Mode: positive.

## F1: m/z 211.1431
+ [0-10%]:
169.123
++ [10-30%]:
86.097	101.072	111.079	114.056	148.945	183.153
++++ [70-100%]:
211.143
Best ion formula, uncertain: C11H19N2O2+. Observed at 8.0 min.
Structure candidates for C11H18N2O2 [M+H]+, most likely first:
  4-(2-methyl-5-oxocyclohexyl)piperazin-2-one, CC1CCC(=O)CC1N1CCNC(=O)C1: 0.11
  something else: 0.89
Peaks:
  86.097 = C5H12N+
  111.079 = C7H11O+
  114.056 = C5H8NO2+ loss of C6H11N
  169.123 = C10H17O2+ loss of CH2N2
  211.143 = C11H19N2O2+ precursor

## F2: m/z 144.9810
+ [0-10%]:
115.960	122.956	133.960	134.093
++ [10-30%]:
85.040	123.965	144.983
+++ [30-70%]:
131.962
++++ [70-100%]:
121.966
Best ion formula, uncertain: C2H7ClO3P+. A better scan would help confirm this. Some main peaks are unassigned, so the spectrum may be mixed. Observed at 8.8 min.

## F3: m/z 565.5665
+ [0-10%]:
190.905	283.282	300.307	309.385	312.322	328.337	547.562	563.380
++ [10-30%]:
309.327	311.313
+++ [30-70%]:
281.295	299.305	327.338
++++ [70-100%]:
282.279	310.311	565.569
[M+H]+ of C36H72N2O2; probably N-[2-(hexadecanoylamino)ethyl]octadecanamide, CCCCCCCCCCCCCCCCCC(=O)NCCNC(=O)CCCCCCCCCCCCCCC or a near isomer. Observed at 9.5 min.
Structure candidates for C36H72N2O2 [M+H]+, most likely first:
  N-[2-(hexadecanoylamino)ethyl]octadecanamide, CCCCCCCCCCCCCCCCCC(=O)NCCNC(=O)CCCCCCCCCCCCCCC: 0.73
  something else: 0.27
Peaks:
  281.295 = C18H37N2+
  282.279 = C18H36NO+
  299.305 = C18H39N2O+
  309.327 = C20H41N2+
  310.311 = C20H40NO+
  327.338 = C20H43N2O+
  565.569 = C36H73N2O2+ precursor

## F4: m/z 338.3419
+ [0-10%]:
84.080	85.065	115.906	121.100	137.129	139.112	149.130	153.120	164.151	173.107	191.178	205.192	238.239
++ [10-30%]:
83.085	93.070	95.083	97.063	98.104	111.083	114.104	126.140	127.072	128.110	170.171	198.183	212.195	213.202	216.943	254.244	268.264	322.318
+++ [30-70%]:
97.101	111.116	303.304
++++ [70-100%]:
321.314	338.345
Tentative formulas, best first: C22H44NO+ 0.91. Top candidate: [M+H]+ of C22H43NO. Under C22H44NO+: main product ions: 321.314 C22H41O+, 303.304 C22H39+, 268.264 C17H34NO+, 198.183 C12H24NO+, 139.112 C9H15O+, 121.100 C9H13+, 111.116 C8H15+, 97.101 C7H13+, 97.063 C6H9O+, 93.070 C7H9+, 85.065 C5H9O+, 84.080 C5H10N+, 83.085 C6H11+. Losses from the precursor: NH3 to 321.314, H2O + NH3 to 303.304. Observed at 7.8 min.

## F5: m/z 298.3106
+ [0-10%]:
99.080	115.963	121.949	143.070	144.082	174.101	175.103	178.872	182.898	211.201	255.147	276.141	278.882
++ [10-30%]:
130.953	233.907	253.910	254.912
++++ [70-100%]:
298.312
Best ion formula, uncertain: C19H40NO+. Observed at 7.6 min.

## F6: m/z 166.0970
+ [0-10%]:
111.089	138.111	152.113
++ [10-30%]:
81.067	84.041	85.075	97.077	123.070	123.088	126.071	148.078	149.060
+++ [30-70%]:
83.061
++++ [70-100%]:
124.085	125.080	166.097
Composition C8H12N3O+; not identified further. A better scan would help confirm this. Observed at 9.6 min.

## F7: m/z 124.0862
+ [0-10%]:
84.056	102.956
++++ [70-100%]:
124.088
Best ion formula, uncertain: C6H10N3+. A better scan would help confirm this. Observed at 7.5 min.

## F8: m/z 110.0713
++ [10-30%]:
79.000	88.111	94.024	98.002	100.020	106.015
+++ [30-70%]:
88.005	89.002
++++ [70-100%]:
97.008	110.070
Likely formula C5H7N3 ([M+H]+, ion C5H8N3+). Observed at 9.8 min.

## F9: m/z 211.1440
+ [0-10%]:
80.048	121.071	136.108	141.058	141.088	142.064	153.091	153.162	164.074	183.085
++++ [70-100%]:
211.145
Best ion formula, uncertain: C11H19N2O2+. Observed at 9.1 min.

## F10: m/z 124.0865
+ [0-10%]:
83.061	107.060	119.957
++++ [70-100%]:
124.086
Composition C6H10N3+; not identified further. Observed at 8.1 min.
Peaks:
  83.061 = C4H7N2+ loss of C2H3N
  107.060 = C6H7N2+ loss of NH3
  124.086 = C6H10N3+ precursor

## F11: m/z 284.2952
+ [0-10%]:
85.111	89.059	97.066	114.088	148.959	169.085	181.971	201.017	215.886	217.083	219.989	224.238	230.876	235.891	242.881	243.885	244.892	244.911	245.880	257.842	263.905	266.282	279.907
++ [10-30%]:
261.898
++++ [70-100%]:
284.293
Best ion formula, uncertain: C18H38NO+. Observed at 7.7 min.

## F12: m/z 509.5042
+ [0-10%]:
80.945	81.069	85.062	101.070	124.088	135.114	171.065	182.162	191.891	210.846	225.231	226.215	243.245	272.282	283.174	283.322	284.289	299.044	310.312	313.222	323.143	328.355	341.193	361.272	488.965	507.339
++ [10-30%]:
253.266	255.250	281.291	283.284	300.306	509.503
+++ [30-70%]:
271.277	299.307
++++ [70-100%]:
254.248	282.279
Likely formula C32H64N2O2 ([M+H]+, ion C32H65N2O2+). Observed at 9.3 min.

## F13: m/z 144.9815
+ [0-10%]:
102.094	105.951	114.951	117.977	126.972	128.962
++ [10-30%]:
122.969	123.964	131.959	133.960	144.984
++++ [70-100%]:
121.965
Reads as inorganic or metal-containing ion. Observed at 9.3 min.

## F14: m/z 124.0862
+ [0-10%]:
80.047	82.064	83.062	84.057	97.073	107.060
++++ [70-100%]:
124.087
Composition C6H10N3+; not identified further. A better scan would help confirm this. Observed at 9.6 min.

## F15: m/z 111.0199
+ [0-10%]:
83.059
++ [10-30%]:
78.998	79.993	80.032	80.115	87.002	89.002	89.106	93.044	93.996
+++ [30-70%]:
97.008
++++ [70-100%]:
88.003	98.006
Best ion formula, uncertain: C2H8O3P+. A better scan would help confirm this. Some main peaks are unassigned, so the spectrum may be mixed. Observed at 8.9 min.

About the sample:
Study organism: Homo sapiens
Acquired on: maXis
Study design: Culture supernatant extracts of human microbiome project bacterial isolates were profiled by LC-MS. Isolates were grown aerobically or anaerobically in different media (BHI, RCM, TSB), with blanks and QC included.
Extract: SPE, 100% methanol elution
Method: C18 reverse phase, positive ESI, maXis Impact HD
Strain: Staphylococcus caprae C87
Material: culture supernatant
Setting: aerobic
Medium: reinforced clostridial medium
Data set: HMP cultures full set
Tags: bacteria, cultures, gut
